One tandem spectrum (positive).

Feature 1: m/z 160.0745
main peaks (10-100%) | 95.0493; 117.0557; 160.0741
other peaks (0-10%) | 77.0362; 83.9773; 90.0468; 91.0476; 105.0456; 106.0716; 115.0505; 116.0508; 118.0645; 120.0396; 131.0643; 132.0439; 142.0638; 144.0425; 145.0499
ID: C10H10NO+; most likely C10H9NO as [M+H]+. No structure assigned. Elutes at 2.1 min.
Candidates, with the chance of each: Hydroxymethylquinoline, Cc1cc(O)c2ccccc2n1 as [M+H]+, p=17%; 1-methyl-2-quinolinone, C[n+]1c(O)ccc2ccccc21 as [M+H]+, p=6%; Echinopsine, C[n+]1ccc(O)c2ccccc21 as [M+H]+, p=5%; 1-methylquinolin-1-ium-3-ol, C[n+]1cc(O)cc2ccccc21 as [M]+, p=3%; something else, p=69%
Annotated peaks: 95.0493: C6H7O+; 116.0508: C8H6N+; 118.0645: C8H8N+; 132.0439: C8H6NO+; 142.0638: C10H8N+; 144.0425: C9H6NO+; 160.0741: C10H10NO+ precursor

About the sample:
Sample origin: Pseudomonas aeruginosa
Instrument: microTOF LC
Preparation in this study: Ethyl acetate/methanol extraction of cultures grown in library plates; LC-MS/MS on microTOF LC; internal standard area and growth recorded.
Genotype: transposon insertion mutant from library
Strain: PA14
Extract: ethyl acetate/methanol
Study: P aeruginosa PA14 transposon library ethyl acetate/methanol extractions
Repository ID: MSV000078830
